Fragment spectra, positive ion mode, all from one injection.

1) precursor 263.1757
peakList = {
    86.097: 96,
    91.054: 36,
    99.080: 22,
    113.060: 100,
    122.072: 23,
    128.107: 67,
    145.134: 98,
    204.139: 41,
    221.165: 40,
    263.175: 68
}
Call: Tentatively N1-acetyl-N7-phenylacetyl cadaverine, CC(=O)NCCCCCNC(=O)Cc1ccccc1 (C15H22N2O2, [M+H]+). Class: Benzene and substituted derivatives. (p = 0.70). Eluted at 3.0 min.
Candidates for C15H22N2O2 [M+H]+, with the chance of each: N1-acetyl-N7-phenylacetyl cadaverine, CC(=O)NCCCCCNC(=O)Cc1ccccc1 0.70 | other 0.30
Annotated peaks: 263.175 = precursor | 221.165 = C13H21N2O+ | 204.139 = C13H18NO+ | 145.134 = C7H17N2O+ | 128.107 = C7H14NO+ | 113.060 = C6H9O2+ | 99.080 = C6H11O+ | 91.054 = C7H7+ | 86.097 = C5H12N+

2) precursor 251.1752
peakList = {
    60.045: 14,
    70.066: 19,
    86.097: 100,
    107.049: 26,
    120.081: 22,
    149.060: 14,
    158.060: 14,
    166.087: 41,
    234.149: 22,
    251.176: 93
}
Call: C14H23N2O2+; most likely C14H22N2O2 as [M+H]+. No structure assigned. (p = 0.71). Eluted at 0.9 min.
Candidates for C14H22N2O2 [M+H]+, with the chance of each: NCCCCCNC(=O)CCc1ccc(O)cc1 (in silico) 0.17 | NCCCCCNC(=O)CCc1ccccc1O (in silico) 0.03 | NCCCCCNC(Cc1ccccc1)C(=O)O (in silico) 0.03 | other 0.77
Annotated peaks: 251.176 = precursor | 234.149 = C14H20NO2+ | 166.087 = C9H12NO2+ | 149.060 = C9H9O2+ | 120.081 = C8H10N+ | 107.049 = C7H7O+ | 86.097 = C5H12N+ | 70.066 = C4H8N+ | 60.045 = C2H6NO+

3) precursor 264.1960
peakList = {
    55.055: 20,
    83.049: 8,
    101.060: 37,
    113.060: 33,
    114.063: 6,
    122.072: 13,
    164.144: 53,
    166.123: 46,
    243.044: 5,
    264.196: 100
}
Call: Best ion formula, uncertain: C16H26NO2+. (p = 0.82). Eluted at 2.9 min.
Annotated peaks: 264.196 = precursor | 166.123 = C10H16NO+ | 164.144 = C11H18N+ | 113.060 = C6H9O2+ | 101.060 = C5H9O2+ | 83.049 = C5H7O+ | 55.055 = C4H7+

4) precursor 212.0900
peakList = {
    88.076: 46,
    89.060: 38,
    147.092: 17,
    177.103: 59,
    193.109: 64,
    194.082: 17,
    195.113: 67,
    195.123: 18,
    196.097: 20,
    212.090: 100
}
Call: Ion formula C8H15NNaO4+; adduct and structure open. This ion alone may not settle the call. Eluted at 0.6 min.

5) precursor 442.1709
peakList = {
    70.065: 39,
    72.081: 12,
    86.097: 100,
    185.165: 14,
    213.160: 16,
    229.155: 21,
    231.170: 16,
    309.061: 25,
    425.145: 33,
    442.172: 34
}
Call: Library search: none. No confident formula. Losses from the precursor: NH3 to 425.145. Low-mass fragments fit 86.097 C5H12N+, 72.081 C4H10N+, 70.065 C4H8N+. Often a marker: 86.097 (leucine or isoleucine immonium), 70.065 (proline immonium); isomers are possible. Eluted at 2.8 min.

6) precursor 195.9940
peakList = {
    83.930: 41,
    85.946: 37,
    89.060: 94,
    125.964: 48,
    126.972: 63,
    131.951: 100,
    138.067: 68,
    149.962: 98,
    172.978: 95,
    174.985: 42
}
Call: Likely inorganic or metal-containing ion. (p = 0.65). Eluted at 2.0 min.

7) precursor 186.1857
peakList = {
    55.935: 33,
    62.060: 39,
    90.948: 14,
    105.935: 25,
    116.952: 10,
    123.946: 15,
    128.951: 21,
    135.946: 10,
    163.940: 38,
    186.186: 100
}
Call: Best ion formula, uncertain: C11H24NO+. The call may need more than this one scan. Some main peaks are unassigned, so the spectrum may be mixed. Eluted at 0.6 min.

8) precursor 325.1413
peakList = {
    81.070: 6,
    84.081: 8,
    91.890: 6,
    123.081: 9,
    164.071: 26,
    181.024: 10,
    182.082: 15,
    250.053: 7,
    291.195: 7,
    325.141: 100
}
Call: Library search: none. No confident formula. Low-mass fragments fit 123.081 C8H11O+, 84.081 C5H10N+, 81.070 C6H9+. Often a marker: 84.081 (lysine or pipecolate immonium); isomers are possible. Eluted at 3.0 min.

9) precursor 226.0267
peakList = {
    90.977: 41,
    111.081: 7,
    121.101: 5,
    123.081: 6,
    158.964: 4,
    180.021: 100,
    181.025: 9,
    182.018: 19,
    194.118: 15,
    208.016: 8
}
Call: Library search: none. No confident formula. Losses from the precursor: CH2O2 to 180.021. Eluted at 3.1 min.

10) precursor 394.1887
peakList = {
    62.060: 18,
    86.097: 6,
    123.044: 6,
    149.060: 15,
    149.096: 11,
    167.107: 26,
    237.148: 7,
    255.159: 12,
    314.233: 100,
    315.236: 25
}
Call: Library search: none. No confident formula. Losses from the precursor: SO3 to 314.233. Low-mass fragments fit 149.096 C10H13O+, 123.044 C7H7O2+, 86.097 C5H12N+, 62.060 C2H8NO+. Eluted at 2.3 min.

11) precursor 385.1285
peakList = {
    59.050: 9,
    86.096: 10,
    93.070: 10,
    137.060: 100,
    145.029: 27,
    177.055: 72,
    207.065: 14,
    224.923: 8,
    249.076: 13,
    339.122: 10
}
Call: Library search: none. No confident formula. Low-mass fragments fit 93.070 C7H9+, 86.096 C5H12N+, 59.050 C3H7O+. Eluted at 3.6 min.

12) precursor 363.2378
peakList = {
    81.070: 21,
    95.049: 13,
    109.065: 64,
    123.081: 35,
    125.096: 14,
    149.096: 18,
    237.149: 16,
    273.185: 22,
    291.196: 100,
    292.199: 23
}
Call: C18H35O7+; most likely C18H34O7 as [M+H]+. No structure assigned. (p = 0.81). Eluted at 3.1 min.
Annotated peaks: 291.196 = C18H27O3+ | 273.185 = C18H25O2+ | 149.096 = C10H13O+ | 125.096 = C8H13O+ | 123.081 = C8H11O+ | 109.065 = C7H9O+ | 95.049 = C6H7O+ | 81.070 = C6H9+

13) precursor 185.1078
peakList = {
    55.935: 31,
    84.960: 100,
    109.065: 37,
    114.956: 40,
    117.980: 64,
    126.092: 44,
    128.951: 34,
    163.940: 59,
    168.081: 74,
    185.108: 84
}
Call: Ion formula C12H13N2+; adduct and structure open. A better scan would help confirm this. Some main peaks are unassigned, so the spectrum may be mixed. Eluted at 2.1 min.

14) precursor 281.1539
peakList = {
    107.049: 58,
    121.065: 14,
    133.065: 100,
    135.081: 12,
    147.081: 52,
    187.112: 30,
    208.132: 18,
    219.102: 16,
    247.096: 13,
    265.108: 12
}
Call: Best ion formula, uncertain: C19H21O2+. (p = 0.88). Eluted at 3.5 min.
Annotated peaks: 187.112 = C13H15O+ | 147.081 = C10H11O+ | 135.081 = C9H11O+ | 133.065 = C9H9O+ | 121.065 = C8H9O+ | 107.049 = C7H7O+

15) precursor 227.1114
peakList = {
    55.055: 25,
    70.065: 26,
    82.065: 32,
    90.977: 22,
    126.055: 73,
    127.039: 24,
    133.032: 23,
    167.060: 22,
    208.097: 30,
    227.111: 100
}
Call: Best ion formula, uncertain: C11H16NO4+. The selected precursor is its M+1 isotope peak. (p = 0.56). Eluted at 0.7 min.
